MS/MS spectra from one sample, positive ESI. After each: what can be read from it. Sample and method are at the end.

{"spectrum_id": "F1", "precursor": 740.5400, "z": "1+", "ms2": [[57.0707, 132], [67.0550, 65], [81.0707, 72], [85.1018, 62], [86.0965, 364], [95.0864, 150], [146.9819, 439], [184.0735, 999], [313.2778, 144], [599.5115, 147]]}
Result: Low-mass fragments fit 95.0864 C7H11+, 86.0965 C5H12N+, 85.1018 C6H13+, 81.0707 C6H9+, 67.0550 C5H7+, 57.0707 C4H9+. Retention 6.1 min.

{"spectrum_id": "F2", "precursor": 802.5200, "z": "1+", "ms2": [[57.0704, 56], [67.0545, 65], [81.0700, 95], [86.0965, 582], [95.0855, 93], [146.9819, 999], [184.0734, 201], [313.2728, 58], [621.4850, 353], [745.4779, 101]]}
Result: Low-mass fragments fit 95.0855 C7H11+, 86.0965 C5H12N+, 81.0700 C6H9+, 67.0545 C5H7+, 57.0704 C4H9+. Retention 6.2 min.

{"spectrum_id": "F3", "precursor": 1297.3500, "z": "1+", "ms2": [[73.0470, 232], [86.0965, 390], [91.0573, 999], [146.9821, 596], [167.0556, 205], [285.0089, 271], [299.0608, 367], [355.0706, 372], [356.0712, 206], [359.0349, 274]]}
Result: Likely siloxane background ion. (p = 0.95). Retention 6.6 min.

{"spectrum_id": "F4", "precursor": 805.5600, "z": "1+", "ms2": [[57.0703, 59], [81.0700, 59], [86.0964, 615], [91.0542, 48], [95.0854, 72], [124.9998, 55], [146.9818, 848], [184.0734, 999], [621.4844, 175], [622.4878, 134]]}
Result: Low-mass fragments fit 95.0854 C7H11+, 86.0964 C5H12N+, 81.0700 C6H9+, 57.0703 C4H9+. Retention 6.9 min.

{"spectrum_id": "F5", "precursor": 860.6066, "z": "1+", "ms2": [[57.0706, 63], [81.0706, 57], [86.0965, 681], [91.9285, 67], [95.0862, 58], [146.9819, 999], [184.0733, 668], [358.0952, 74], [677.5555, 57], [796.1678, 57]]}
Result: Best ion formula, uncertain: C46H87NO11P+. (p = 0.61). Retention 7.2 min.
Annotated peaks: m/z 57.0706 C4H9+; m/z 81.0706 C6H9+; m/z 86.0965 C5H12N+; m/z 95.0862 C7H11+; m/z 184.0733 C5H15NO4P+

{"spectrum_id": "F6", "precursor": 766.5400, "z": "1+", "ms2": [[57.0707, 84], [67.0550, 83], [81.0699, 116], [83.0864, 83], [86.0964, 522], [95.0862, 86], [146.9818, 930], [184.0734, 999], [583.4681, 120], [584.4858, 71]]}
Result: Low-mass fragments fit 95.0862 C7H11+, 86.0964 C5H12N+, 83.0864 C6H11+, 81.0699 C6H9+, 67.0550 C5H7+, 57.0707 C4H9+. Retention 7.2 min.

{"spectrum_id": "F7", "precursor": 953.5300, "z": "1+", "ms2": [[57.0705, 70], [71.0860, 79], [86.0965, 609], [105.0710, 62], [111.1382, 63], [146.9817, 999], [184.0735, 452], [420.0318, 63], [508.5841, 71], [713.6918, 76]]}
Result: Low-mass fragments fit 86.0965 C5H12N+, 71.0860 C5H11+, 57.0705 C4H9+. Retention 7.4 min.

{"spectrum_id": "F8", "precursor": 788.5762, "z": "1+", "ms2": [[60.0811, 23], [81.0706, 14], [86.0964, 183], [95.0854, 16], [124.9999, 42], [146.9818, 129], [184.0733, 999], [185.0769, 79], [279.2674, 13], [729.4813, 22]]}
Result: Best ion formula, uncertain: C43H83NO9P+. Retention 7.5 min.
Annotated peaks: m/z 86.0964 C5H12N+; m/z 124.9999 C2H6O4P+; m/z 184.0733 C5H15NO4P+

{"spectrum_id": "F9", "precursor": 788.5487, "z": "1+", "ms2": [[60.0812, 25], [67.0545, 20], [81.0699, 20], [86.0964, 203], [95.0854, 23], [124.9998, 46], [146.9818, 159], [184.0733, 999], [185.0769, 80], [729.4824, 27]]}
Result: Likely the lipid PS 36:2 (C42H78NO10P, [M+H]+). (p = 0.85). Retention 7.6 min.
Annotated peaks: m/z 86.0964 C5H12N+; m/z 124.9998 C2H6O4P+; m/z 184.0733 C5H15NO4P+

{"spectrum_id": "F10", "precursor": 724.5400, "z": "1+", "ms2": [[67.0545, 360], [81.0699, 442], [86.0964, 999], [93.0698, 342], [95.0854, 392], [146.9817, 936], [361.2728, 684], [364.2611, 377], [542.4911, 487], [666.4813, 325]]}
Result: Likely the lipid SM 34:2;O2 (C39H77N2O6P, [M+Na]+). What was isolated is the M+1 isotope of that ion. (p = 0.83). Retention 7.7 min.

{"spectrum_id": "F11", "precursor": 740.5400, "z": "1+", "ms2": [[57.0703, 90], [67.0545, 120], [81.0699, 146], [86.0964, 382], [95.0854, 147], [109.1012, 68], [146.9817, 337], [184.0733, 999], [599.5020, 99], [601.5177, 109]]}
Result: Low-mass fragments fit 109.1012 C8H13+, 95.0854 C7H11+, 86.0964 C5H12N+, 81.0699 C6H9+, 67.0545 C5H7+, 57.0703 C4H9+. Retention 7.7 min.

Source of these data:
Organism: Homo sapiens
Mass spectrometer: Q Exactive
Preparation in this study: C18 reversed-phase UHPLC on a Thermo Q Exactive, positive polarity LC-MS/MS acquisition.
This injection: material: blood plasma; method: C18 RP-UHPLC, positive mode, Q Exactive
Data set: ONR HumanStudy
